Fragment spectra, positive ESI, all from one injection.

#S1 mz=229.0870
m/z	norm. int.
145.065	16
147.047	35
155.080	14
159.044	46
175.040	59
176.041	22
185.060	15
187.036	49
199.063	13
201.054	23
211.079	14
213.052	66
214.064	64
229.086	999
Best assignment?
Composition C14H13O3+; not identified further. It comes off at 570 s.

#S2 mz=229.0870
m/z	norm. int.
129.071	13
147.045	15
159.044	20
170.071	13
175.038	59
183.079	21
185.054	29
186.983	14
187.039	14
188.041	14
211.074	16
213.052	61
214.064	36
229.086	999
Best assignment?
Composition C14H13O3+; not identified further. It comes off at 570 s.

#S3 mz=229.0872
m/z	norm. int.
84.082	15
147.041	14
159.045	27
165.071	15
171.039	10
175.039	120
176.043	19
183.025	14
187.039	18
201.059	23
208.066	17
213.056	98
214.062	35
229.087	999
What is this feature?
Losses from the precursor: C3H6 to 187.039, CH2O2 + H2O to 165.071. Low-mass fragments fit 84.082 C5H10N+. It comes off at 571 s.

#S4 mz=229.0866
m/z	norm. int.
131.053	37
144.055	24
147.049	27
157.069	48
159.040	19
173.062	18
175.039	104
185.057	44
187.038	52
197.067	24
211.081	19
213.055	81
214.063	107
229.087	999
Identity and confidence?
Composition C14H13O3+; not identified further. It comes off at 571 s.

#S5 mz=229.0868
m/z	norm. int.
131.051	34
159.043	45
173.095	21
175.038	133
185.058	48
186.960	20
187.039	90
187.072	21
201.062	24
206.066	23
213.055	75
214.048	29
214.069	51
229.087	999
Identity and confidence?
Composition C14H13O3+; not identified further. It comes off at 572 s.

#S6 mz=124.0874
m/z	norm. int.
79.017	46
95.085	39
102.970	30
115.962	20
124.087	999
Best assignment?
Best ion formula, uncertain: C6H10N3+. A better scan would help confirm this. It comes off at 573 s.

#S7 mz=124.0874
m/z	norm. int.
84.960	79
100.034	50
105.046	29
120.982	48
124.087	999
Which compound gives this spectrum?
Best ion formula, uncertain: C6H10N3+. It comes off at 573 s.

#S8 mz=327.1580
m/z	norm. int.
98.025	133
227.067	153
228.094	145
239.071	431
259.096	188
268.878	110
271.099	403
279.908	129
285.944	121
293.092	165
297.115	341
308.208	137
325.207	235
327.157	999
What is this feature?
C20H23O4+; most likely C20H22O4 as [M+H]+. No structure assigned. It comes off at 575 s.

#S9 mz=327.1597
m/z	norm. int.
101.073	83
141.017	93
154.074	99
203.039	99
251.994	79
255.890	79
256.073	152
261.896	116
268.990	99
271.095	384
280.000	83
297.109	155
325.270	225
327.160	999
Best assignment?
Best ion formula, uncertain: C20H23O4+. It comes off at 576 s.

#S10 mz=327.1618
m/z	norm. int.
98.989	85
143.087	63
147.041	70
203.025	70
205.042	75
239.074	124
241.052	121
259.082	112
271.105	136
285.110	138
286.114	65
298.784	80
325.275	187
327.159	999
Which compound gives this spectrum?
Best ion formula, uncertain: C20H23O4+. A better scan would help confirm this. It comes off at 577 s.

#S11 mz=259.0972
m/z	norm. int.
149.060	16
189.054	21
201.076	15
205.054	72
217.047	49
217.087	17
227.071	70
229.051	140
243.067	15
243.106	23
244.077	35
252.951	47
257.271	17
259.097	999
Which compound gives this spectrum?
C15H15O4+; most likely C15H14O4 as [M+H]+. No structure assigned. It comes off at 583 s.
Annotated peaks: 149.060 = C9H9O2+ | 189.054 = C11H9O3+ | 217.087 = C13H13O3+ | 227.071 = C14H11O3+ | 229.051 = C13H9O4+ | 243.067 = C14H11O4+ | 259.097 = C15H15O4+ (precursor)

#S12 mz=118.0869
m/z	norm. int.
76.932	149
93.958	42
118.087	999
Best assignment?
Best ion formula, uncertain: C5H12NO2+. It comes off at 585 s.

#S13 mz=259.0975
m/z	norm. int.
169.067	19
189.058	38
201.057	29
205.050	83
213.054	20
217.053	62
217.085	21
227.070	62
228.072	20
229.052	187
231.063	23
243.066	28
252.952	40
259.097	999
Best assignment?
C15H15O4+; most likely C15H14O4 as [M+H]+. No structure assigned. It comes off at 588 s.

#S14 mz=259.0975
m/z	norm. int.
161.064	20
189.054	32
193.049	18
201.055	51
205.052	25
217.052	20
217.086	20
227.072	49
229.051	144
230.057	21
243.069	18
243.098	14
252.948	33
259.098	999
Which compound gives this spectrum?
C15H15O4+; most likely C15H14O4 as [M+H]+. No structure assigned. A better scan would help confirm this. It comes off at 589 s.
Annotated peaks: 189.054 = C11H9O3+ | 193.049 = C10H9O4+ | 201.055 = C12H9O3+ | 217.086 = C13H13O3+ | 229.051 = C13H9O4+ | 259.098 = C15H15O4+ (precursor)
Candidates for C15H14O4 [M+H]+, with the chance of each: 5-Methoxyseselin, COc1cc2c(c3oc(=O)ccc13)C=CC(C)(C)O2: 8% | Xanthoxyletin, COc1c2c(cc3oc(=O)ccc13)OC(C)(C)C=C2: 6% | something else: 86%

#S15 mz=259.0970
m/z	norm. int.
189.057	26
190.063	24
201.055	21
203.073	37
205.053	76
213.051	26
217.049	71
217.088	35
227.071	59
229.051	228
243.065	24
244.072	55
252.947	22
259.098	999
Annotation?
C15H15O4+; most likely C15H14O4 as [M+H]+. No structure assigned. It comes off at 593 s.
Annotated peaks: 201.055 = C12H9O3+ | 217.049 = C12H9O4+ | 227.071 = C14H11O3+ | 229.051 = C13H9O4+ | 243.065 = C14H11O4+ | 259.098 = C15H15O4+ (precursor)
Candidates for C15H14O4 [M+H]+, with the chance of each: Xanthoxyletin, COc1c2c(cc3oc(=O)ccc13)OC(C)(C)C=C2: 24% | 5-Methoxyseselin, COc1cc2c(c3oc(=O)ccc13)C=CC(C)(C)O2: 7% | something else: 69%

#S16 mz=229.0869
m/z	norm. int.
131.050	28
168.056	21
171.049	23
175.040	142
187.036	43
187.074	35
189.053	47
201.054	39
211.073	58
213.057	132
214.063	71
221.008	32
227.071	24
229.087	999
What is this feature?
Composition C14H13O3+; not identified further. A better scan would help confirm this. It comes off at 594 s.

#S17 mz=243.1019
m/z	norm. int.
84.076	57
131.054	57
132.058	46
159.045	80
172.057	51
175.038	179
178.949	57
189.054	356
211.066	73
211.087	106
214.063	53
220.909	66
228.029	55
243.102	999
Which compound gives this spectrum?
C15H15O3+; most likely C15H14O3 as [M+H]+. No structure assigned. It comes off at 596 s.

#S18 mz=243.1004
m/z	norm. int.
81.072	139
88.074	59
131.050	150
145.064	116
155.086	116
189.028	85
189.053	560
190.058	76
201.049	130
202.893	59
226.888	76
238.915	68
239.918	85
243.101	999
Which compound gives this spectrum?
Best ion formula, uncertain: C15H15O3+. It comes off at 597 s.

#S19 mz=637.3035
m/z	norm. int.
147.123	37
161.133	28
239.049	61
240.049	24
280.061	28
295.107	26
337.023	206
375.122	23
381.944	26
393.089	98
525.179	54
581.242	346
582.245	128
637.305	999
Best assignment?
Best ion formula, uncertain: C23H46N6NaO13+. It comes off at 599 s.
Annotated peaks: 147.123 = C5H15N4O+ | 161.133 = C12H17+ | 393.089 = C10H18N4NaO11+ | 525.179 = C15H30N6NaO13+ | 581.242 = C19H38N6NaO13+ | 637.305 = C23H46N6NaO13+ (precursor)
Candidates for C23H46N6O13 [M+Na]+, with the chance of each: Neomycin, NCC1OC(OC2C(CO)OC(OC3C(O)C(N)CC(N)C3OC3OC(CN)C(O)C(O)C3N)C2O)C(N)C(O)C1O: 25% | something else: 75%

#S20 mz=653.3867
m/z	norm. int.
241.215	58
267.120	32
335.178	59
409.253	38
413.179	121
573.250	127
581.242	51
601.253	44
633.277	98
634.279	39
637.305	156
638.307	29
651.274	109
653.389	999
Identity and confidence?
Composition C33H58NaO11+; not identified further. A better scan would help confirm this. It comes off at 600 s.

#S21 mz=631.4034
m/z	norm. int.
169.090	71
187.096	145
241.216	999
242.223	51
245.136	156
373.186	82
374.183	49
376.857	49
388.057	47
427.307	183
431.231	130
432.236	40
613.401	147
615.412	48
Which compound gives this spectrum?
C33H59O11+; most likely C33H58O11 as [M+H]+. No structure assigned. Another ion of the same compound would help confirm this. It comes off at 600 s.
Annotated peaks: 187.096 = C9H15O4+ | 241.216 = C15H29O2+ | 245.136 = C12H21O5+ | 373.186 = C18H29O8+ | 427.307 = C24H43O6+ | 431.231 = C21H35O9+

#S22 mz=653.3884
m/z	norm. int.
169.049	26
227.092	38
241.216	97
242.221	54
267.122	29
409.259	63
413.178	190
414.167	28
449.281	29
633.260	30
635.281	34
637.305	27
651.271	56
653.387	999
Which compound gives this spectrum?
C33H58NaO11+; most likely C33H58O11 as [M+Na]+. No structure assigned. A better scan would help confirm this. It comes off at 601 s.
Annotated peaks: 169.049 = C8H9O4+ | 227.092 = C11H15O5+ | 241.216 = C15H29O2+ | 653.387 = C33H58NaO11+ (precursor)

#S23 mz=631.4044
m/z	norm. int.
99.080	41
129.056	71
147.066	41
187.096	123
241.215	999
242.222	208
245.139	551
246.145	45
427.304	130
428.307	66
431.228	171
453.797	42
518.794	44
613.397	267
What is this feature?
Best ion formula, uncertain: C33H59O11+. Another ion of the same compound would help confirm this. It comes off at 601 s.
Annotated peaks: 99.080 = C6H11O+ | 129.056 = C6H9O3+ | 147.066 = C6H11O4+ | 187.096 = C9H15O4+ | 241.215 = C15H29O2+ | 245.139 = C12H21O5+ | 427.304 = C24H43O6+ | 431.228 = C21H35O9+ | 613.397 = C33H57O10+

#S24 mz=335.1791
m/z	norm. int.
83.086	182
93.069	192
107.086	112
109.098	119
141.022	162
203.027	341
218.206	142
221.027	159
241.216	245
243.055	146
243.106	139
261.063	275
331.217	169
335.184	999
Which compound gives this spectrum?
Low-mass fragments fit 107.086 C8H11+, 83.086 C6H11+. It comes off at 602 s.

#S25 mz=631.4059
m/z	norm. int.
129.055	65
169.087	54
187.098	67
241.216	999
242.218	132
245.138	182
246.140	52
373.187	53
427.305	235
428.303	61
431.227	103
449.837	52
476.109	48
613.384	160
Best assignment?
C33H59O11+; most likely C33H58O11 as [M+H]+. No structure assigned. Another ion of the same compound would help confirm this. It comes off at 602 s.
Annotated peaks: 129.055 = C6H9O3+ | 241.216 = C15H29O2+ | 245.138 = C12H21O5+ | 373.187 = C18H29O8+ | 427.305 = C24H43O6+ | 431.227 = C21H35O9+

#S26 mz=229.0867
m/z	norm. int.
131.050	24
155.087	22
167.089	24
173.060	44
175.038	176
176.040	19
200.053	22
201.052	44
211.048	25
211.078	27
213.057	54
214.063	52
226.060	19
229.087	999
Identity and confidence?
Composition C14H13O3+; not identified further. It comes off at 602 s.

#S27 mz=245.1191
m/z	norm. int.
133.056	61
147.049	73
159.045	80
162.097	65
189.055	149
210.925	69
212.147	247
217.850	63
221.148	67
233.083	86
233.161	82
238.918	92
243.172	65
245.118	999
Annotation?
Composition C15H17O3+; not identified further. A better scan would help confirm this. It comes off at 603 s.

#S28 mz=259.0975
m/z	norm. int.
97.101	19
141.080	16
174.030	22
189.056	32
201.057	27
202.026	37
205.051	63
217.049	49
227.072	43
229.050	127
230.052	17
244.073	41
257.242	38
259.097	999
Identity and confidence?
C15H15O4+; most likely C15H14O4 as [M+H]+. No structure assigned. It comes off at 603 s.
Annotated peaks: 189.056 = C11H9O3+ | 205.051 = C11H9O4+ | 217.049 = C12H9O4+ | 227.072 = C14H11O3+ | 229.050 = C13H9O4+ | 259.097 = C15H15O4+ (precursor)
Candidates for C15H14O4 [M+H]+, with the chance of each: 5-Methoxyseselin, COc1cc2c(c3oc(=O)ccc13)C=CC(C)(C)O2: 7% | Alloxanthoxyletin, COc1cc2oc(=O)ccc2c2c1C=CC(C)(C)O2: 5% | Xanthoxyletin, COc1c2c(cc3oc(=O)ccc13)OC(C)(C)C=C2: 3% | something else: 85%

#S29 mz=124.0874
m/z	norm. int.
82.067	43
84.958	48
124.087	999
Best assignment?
Composition C6H10N3+; not identified further. A better scan would help confirm this. It comes off at 604 s.

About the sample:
Source: Citrus sinensis
Acquired on: maXis 4G
Preparation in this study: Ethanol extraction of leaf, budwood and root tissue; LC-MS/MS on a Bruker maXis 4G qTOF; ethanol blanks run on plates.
Run details: disease rating: 3; setting: orchard grove; extract: ethanol; health: Non-Survivor; genotype: rootstock Sour Orange; material: Budwood; strain: Parson Brown scion
Dataset: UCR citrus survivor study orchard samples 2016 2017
